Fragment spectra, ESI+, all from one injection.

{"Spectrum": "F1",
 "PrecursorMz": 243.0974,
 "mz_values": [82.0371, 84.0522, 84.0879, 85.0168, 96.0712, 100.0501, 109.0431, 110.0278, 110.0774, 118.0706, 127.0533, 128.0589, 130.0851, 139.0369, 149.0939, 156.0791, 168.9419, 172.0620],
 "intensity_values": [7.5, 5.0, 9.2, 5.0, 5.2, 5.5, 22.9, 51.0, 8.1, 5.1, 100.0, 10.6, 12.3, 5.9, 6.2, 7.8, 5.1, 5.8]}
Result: Ion formula probably C10H15N2O5+. A better scan would help confirm this. Observed at 66 s.

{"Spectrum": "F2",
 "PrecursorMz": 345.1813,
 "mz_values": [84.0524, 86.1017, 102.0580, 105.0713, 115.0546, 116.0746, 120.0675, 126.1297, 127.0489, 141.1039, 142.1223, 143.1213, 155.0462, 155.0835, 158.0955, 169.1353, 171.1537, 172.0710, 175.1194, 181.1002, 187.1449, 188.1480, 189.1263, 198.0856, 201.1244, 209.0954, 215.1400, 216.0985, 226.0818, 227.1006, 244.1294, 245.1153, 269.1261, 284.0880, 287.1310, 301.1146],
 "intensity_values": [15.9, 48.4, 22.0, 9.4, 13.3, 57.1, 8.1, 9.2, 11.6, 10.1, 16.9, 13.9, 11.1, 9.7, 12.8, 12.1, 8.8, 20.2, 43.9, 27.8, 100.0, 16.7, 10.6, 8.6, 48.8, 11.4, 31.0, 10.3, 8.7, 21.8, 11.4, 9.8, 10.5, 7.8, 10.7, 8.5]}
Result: Low-mass fragments fit 115.0546 C9H7+. No confident formula. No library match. Observed at 81 s.

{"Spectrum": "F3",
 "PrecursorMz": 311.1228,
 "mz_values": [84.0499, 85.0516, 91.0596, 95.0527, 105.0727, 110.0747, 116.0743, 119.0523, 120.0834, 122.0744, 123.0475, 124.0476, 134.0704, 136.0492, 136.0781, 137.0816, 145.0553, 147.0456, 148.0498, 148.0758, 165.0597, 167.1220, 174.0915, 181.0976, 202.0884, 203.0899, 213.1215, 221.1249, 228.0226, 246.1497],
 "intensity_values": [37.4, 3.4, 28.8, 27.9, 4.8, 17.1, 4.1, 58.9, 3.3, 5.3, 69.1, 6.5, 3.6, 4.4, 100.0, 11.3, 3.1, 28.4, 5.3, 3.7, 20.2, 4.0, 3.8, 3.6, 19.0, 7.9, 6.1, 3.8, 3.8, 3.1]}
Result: Ion formula probably C14H19N2O6+. A better scan would help confirm this. Some main peaks are unassigned, so the spectrum may be mixed. Observed at 87 s.

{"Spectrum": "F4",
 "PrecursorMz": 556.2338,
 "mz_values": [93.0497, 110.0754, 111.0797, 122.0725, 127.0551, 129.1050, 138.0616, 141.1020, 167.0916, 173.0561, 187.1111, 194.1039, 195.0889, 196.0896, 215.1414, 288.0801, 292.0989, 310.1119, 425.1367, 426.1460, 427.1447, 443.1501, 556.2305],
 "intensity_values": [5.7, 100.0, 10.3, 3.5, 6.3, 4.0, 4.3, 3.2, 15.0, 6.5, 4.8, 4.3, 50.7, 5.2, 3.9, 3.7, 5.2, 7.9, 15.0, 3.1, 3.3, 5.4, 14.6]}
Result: Low-mass fragments fit 173.0561 C6H9N2O4+, 127.0551 C10H7+. No confident formula. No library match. Observed at 93 s.

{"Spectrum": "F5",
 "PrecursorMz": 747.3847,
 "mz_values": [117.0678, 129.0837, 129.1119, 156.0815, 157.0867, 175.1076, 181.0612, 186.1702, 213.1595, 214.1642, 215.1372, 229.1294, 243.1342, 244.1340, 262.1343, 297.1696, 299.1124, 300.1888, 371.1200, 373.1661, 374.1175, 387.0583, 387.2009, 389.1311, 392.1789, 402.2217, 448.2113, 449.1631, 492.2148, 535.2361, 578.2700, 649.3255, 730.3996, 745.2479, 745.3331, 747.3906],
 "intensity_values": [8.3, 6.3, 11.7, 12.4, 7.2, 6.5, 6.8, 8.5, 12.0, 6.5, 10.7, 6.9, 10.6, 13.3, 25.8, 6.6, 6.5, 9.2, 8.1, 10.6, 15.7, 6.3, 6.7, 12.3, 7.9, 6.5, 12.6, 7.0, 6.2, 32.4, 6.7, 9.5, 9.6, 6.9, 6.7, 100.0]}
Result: Ion C31H55N8O13+, likely [M+H]+ of C31H54N8O13; structure open. A better scan would help confirm this. Confidence 0.72. Observed at 99 s.
Assigned peaks: 156.0815: C11H10N+; 157.0867: C8H13O3+; 175.1076: C7H15N2O3+; 181.0612: C8H9N2O3+; 213.1595: C11H21N2O2+; 229.1294: C9H17N4O3+; 243.1342: C11H19N2O4+; 244.1340: C15H18NO2+; 262.1343: C17H16N3+; 297.1696: C16H25O5+; 299.1124: C14H19O7+; 300.1888: C9H26N5O6+; 392.1789: C14H26N5O8+; 449.1631: C15H25N6O10+; 492.2148: C15H34N5O13+; 535.2361: C20H35N6O11+; 747.3906: C31H55N8O13+ (precursor)
Ranked candidates for C31H54N8O13 [M+H]+: CC(C)CC(NC(=O)C(N)C(C)C)C(=O)NC(CO)C(=O)NCC(=O)NC(CCC(=O)O)C(=O)NC(CC(=O)O)C(=O)NC(CCCCN)C(=O)O, p=28%; CCC(C)C(NC(=O)C(N)C(C)C)C(=O)NC(CO)C(=O)NCC(=O)NC(CCC(=O)O)C(=O)NC(CC(=O)O)C(=O)NC(CCCCN)C(=O)O (in silico), p=6%; CC(C)CC(NC(=O)C(N)C(C)C)C(=O)NC(CO)C(=O)NC(C)C(=O)NC(CC(=O)O)C(=O)NC(CC(=O)O)C(=O)NC(CCCCN)C(=O)O, p=3%; not listed, p=63%

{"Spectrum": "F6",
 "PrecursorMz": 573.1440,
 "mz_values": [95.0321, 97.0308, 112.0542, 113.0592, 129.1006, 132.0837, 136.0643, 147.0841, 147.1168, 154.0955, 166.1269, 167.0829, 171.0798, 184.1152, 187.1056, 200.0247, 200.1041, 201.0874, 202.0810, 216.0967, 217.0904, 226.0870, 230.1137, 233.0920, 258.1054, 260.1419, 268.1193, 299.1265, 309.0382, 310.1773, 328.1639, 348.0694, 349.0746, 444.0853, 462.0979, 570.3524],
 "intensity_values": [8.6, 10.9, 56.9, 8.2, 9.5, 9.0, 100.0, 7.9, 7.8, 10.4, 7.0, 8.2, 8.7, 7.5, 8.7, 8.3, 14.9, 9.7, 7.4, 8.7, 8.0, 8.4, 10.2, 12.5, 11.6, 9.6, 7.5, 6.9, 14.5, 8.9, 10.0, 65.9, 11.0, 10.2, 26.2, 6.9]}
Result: Ion C19H26N8O11P+, likely [M+H]+ of C19H25N8O11P; structure open. Confidence 0.76. Observed at 100 s.
Assigned peaks: 147.1168: C11H15+; 167.0829: C6H16O3P+; 201.0874: C8H13N2O4+; 226.0870: C14H12NO2+
Ranked candidates for C19H25N8O11P [M+H]+: CpA, Nc1ccn(C2OC(CO)C(OP(=O)(O)OCC3OC(n4cnc5c(N)ncnc54)C(O)C3O)C2O)c(=O)n1, p=23%; Nc1ccn(C2OC(COP(=O)(O)OC3C(O)C(CO)OC3n3cnc4c(N)ncnc43)C(O)C2O)c(=O)n1, p=20%; Nc1ccn(C2OC(COP(=O)(O)OC3C(CO)OC(n4cnc5c(N)ncnc54)C3O)C(O)C2O)c(=O)n1, p=15%; Nc1ccn(C2OC(CO)C(O)C2OP(=O)(O)OCC2OC(n3cnc4c(N)ncnc43)C(O)C2O)c(=O)n1, p=4%; Nc1ccn(C2OC(CO)C(C(OP(=O)(O)O)C3OC(n4cnc5c(N)ncnc54)C(O)C3O)C2O)c(=O)n1, p=3%; not listed, p=35%

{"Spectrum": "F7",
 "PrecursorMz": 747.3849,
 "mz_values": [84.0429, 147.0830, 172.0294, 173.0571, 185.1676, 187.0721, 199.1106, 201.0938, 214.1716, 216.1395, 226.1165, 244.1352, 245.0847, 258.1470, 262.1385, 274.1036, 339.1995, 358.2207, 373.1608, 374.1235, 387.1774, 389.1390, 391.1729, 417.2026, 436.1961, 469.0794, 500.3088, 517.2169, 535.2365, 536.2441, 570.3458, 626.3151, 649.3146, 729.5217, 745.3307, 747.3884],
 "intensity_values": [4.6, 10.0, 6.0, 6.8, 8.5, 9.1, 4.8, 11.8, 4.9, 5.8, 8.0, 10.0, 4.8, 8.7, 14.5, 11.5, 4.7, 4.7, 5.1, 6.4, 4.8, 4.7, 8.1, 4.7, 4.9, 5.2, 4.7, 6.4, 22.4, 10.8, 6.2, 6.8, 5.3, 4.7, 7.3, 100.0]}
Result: Ion C31H55N8O13+, likely [M+H]+ of C31H54N8O13; structure open. A better scan would help confirm this. Confidence 0.74. Observed at 100 s.
Assigned peaks: 173.0571: C7H5N6+; 199.1106: C12H13N3+•; 214.1716: C16H22+•; 216.1395: C14H18NO+; 258.1470: C12H16N7+; 274.1036: C10H16N3O6+; 339.1995: C11H27N6O6+; 358.2207: C14H28N7O4+; 374.1235: C19H20NO7+; 417.2026: C22H29N2O6+; 535.2365: C20H35N6O11+; 570.3458: C22H48N7O10+ (loss of C9H7NO3); 626.3151: C27H44N7O10+ (loss of C4H11NO3); 649.3146: C25H45N8O12+ (loss of C6H10O); 747.3884: C31H55N8O13+ (precursor)
Ranked candidates for C31H54N8O13 [M+H]+: CC(C)CC(NC(=O)C(N)C(C)C)C(=O)NC(CO)C(=O)NCC(=O)NC(CCC(=O)O)C(=O)NC(CC(=O)O)C(=O)NC(CCCCN)C(=O)O, p=28%; CCC(C)C(NC(=O)C(N)C(C)C)C(=O)NC(CO)C(=O)NCC(=O)NC(CCC(=O)O)C(=O)NC(CC(=O)O)C(=O)NC(CCCCN)C(=O)O (in silico), p=6%; CC(C)CC(NC(=O)C(N)C(C)C)C(=O)NC(CO)C(=O)NC(C)C(=O)NC(CC(=O)O)C(=O)NC(CC(=O)O)C(=O)NC(CCCCN)C(=O)O, p=3%; not listed, p=63%

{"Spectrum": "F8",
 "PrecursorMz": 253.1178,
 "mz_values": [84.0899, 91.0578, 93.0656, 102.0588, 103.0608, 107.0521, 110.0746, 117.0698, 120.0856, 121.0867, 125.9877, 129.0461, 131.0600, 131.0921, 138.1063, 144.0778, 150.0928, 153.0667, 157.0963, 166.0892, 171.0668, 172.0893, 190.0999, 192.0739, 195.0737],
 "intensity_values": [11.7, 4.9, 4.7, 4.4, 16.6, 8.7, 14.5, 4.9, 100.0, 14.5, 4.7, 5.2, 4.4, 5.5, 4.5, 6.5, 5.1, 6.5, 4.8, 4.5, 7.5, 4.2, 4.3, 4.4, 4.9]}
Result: The ion is C12H17N2O4+. A better scan would help confirm this. Some main peaks are unassigned, so the spectrum may be mixed. Observed at 101 s.

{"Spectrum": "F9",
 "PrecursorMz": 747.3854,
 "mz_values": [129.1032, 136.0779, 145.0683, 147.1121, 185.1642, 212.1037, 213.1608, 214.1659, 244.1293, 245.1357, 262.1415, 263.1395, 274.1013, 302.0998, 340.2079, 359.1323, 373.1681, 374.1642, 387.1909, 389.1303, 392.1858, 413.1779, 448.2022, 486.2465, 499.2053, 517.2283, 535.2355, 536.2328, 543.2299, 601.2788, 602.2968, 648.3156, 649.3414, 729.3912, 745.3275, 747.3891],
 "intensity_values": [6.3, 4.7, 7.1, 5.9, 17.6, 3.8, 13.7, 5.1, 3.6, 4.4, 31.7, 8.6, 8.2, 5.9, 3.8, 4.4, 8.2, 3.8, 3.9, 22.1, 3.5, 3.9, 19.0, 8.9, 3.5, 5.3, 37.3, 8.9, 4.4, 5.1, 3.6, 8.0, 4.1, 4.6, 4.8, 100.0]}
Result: Tentatively CC(C)CC(NC(=O)C(N)C(C)C)C(=O)NC(CO)C(=O)NCC(=O)NC(CCC(=O)O)C(=O)NC(CC(=O)O)C(=O)NC(CCCCN)C(=O)O or a related isomer (C31H54N8O13, [M+H]+). Confidence 0.50. Observed at 104 s.
Assigned peaks: 129.1032: C6H13N2O+; 212.1037: C9H14N3O3+; 213.1608: C11H21N2O2+; 244.1293: C10H18N3O4+; 245.1357: C8H17N6O3+; 262.1415: C11H16N7O+; 263.1395: C14H19N2O3+; 359.1323: C12H19N6O7+; 486.2465: C22H36N3O9+; 499.2053: C21H31N4O10+; 535.2355: C20H35N6O11+; 543.2299: C23H35N4O11+; 601.2788: C20H41N8O13+ (loss of C11H14); 602.2968: C28H40N7O8+ (loss of C3H15NO5); 649.3414: C27H49N6O12+ (loss of C4H6N2O); 747.3891: C31H55N8O13+ (precursor)
Ranked candidates for C31H54N8O13 [M+H]+: CC(C)CC(NC(=O)C(N)C(C)C)C(=O)NC(CO)C(=O)NCC(=O)NC(CCC(=O)O)C(=O)NC(CC(=O)O)C(=O)NC(CCCCN)C(=O)O, p=39%; CCC(C)C(NC(=O)C(N)C(C)C)C(=O)NC(CO)C(=O)NCC(=O)NC(CCC(=O)O)C(=O)NC(CC(=O)O)C(=O)NC(CCCCN)C(=O)O (in silico), p=8%; CC(C)CC(NC(=O)C(N)C(C)C)C(=O)NC(CO)C(=O)NC(C)C(=O)NC(CC(=O)O)C(=O)NC(CC(=O)O)C(=O)NC(CCCCN)C(=O)O, p=4%; not listed, p=49%

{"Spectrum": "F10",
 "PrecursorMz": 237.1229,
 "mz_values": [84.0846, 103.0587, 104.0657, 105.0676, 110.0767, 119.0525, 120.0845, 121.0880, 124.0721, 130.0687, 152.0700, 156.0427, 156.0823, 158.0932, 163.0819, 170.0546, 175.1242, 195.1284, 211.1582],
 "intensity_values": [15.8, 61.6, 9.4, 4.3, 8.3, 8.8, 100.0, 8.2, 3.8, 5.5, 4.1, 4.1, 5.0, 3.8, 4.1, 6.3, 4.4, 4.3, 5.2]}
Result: The ion is C12H17N2O3+. A better scan would help confirm this. Some main peaks are unassigned, so the spectrum may be mixed. Observed at 114 s.

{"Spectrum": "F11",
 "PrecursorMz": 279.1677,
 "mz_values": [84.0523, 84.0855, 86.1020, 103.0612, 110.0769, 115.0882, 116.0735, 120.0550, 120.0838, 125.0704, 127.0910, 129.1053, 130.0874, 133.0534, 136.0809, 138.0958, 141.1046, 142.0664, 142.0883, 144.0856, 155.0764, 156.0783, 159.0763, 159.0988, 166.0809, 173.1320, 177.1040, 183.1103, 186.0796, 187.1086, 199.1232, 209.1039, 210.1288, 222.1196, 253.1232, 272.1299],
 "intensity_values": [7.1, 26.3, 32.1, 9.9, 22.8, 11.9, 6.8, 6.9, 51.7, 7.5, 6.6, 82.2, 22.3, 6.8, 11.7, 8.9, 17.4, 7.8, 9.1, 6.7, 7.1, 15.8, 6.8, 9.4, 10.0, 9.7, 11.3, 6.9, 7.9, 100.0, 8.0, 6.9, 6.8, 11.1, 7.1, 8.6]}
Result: Low-mass fragments fit 159.0763 C6H11N2O3+. No confident formula. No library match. Observed at 117 s.

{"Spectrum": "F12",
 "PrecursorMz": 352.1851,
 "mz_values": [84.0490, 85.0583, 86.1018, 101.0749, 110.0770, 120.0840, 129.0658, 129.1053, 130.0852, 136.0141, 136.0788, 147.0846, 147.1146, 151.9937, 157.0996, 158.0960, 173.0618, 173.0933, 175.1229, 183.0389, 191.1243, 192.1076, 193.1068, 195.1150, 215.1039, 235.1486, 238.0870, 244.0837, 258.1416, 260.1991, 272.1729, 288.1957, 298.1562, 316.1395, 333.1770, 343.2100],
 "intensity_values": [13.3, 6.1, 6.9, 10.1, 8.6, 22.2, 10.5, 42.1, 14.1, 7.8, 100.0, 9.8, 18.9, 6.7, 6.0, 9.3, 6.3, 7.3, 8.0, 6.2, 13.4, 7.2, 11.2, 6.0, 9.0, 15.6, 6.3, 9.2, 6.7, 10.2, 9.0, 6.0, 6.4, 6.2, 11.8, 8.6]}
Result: Ion formula probably C17H26N3O5+. Some main peaks are unassigned, so the spectrum may be mixed. Observed at 117 s.

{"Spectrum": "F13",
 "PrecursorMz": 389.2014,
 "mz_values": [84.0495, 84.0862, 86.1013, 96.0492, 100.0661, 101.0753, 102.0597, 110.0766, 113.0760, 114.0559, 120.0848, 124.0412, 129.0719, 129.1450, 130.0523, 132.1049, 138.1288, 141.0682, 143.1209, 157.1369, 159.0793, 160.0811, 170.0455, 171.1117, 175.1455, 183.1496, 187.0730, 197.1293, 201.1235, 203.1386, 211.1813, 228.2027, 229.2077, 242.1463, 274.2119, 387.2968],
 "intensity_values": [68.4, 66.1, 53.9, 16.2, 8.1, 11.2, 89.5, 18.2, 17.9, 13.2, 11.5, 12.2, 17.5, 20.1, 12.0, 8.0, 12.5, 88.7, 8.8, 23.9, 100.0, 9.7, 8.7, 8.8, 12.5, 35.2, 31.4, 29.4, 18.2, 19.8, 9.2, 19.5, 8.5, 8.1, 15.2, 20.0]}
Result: Ion formula probably C16H29N4O7+. Some main peaks are unassigned, so the spectrum may be mixed. Observed at 118 s.

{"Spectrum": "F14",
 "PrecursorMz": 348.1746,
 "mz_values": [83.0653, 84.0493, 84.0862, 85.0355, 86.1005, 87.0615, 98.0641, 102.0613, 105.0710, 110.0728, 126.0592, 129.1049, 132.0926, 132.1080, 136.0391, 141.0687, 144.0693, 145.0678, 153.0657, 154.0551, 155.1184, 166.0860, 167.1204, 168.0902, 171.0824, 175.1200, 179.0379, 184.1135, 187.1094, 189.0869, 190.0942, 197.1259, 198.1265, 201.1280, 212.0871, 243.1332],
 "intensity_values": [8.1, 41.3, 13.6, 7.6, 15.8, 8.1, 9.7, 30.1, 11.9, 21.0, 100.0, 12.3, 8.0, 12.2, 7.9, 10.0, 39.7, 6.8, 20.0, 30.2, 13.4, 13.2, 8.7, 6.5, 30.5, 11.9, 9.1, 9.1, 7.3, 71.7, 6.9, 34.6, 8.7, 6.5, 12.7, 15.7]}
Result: Ion formula probably C14H26N3O7+. Some main peaks are unassigned, so the spectrum may be mixed. Observed at 121 s.

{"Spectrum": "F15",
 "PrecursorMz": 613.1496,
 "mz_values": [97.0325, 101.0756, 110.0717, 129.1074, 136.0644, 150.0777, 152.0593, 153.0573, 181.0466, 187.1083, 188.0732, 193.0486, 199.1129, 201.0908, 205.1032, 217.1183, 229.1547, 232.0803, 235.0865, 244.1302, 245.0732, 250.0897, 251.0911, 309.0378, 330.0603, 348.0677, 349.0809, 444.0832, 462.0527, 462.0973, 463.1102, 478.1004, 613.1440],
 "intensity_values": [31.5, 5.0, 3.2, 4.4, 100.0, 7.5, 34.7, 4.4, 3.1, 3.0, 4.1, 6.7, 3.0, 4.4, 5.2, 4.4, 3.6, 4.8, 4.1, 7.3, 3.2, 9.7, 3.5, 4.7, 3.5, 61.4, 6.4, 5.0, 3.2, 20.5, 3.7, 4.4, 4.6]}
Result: Ion C20H26N10O11P+, likely [M+H]+ of C20H25N10O11P; structure open. Likely class: Purine nucleotides. Confidence 0.92. Observed at 136 s.
Assigned peaks: 150.0777: C6H8N5+; 193.0486: C4H10N4O3P+; 444.0832: C17H15N7O6P+ (loss of C3H11N3O5)
Ranked candidates for C20H25N10O11P [M+H]+: Nc1nc2c(ncn2C2OC(CO)C(OP(=O)(O)OCC3OC(n4cnc5c(N)ncnc54)C(O)C3O)C2O)c(=O)[nH]1, p=14%; Nc1nc2c(ncn2C2OC(CO)C(O)C2OP(=O)(O)OCC2OC(n3cnc4c(N)ncnc43)C(O)C2O)c(=O)[nH]1, p=10%; Nc1nc2c(ncn2C2OC(COP(=O)(O)OC3C(CO)OC(n4cnc5c(N)ncnc54)C3O)C(O)C2O)c(=O)[nH]1, p=8%; not listed, p=68%

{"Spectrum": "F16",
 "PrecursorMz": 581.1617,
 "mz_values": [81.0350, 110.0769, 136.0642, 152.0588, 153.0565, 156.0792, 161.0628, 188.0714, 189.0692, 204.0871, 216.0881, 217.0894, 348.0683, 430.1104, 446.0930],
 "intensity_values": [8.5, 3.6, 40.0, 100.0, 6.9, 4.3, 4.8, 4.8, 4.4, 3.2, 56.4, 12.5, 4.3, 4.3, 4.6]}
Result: Tentatively Nc1nc2c(ncn2C2CC(O)C(COP(=O)(O)OCC3OC(n4cnc5c(N)ncnc54)CC3O)O2)c(=O)[nH]1 or a related isomer (C20H25N10O9P, [M+H]+). Likely class: Purine nucleotides. Confidence 0.51. Observed at 137 s.
Assigned peaks: 156.0792: C4H15NO3P+; 188.0714: C11H10NO2+
Ranked candidates for C20H25N10O9P [M+H]+: Nc1nc2c(ncn2C2CC(O)C(COP(=O)(O)OC3CC(n4cnc5c(N)ncnc54)OC3CO)O2)c(=O)[nH]1, p=25%; Nc1nc2c(ncn2C2CC(O)C(COP(=O)(O)OCC3OC(n4cnc5c(N)ncnc54)CC3O)O2)c(=O)[nH]1, p=20%; Nc1nc2c(ncn2C2CC(OP(=O)(O)OCC3OC(n4cnc5c(N)ncnc54)CC3O)C(CO)O2)c(=O)[nH]1, p=6%; Nc1nc2c(ncn2C2OC(CO)CC2OP(=O)(O)OCC2OC(n3cnc4c(N)ncnc43)CC2O)c(=O)[nH]1, p=4%; not listed, p=45%

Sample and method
Organism or sample type: Mus musculus
Mass spectrometer: maXis 4G
Extract: methanol-water (7:3)
Treatment: glycocholic acid gavage
Material: ileum
Title: Bile acids gavage experiment
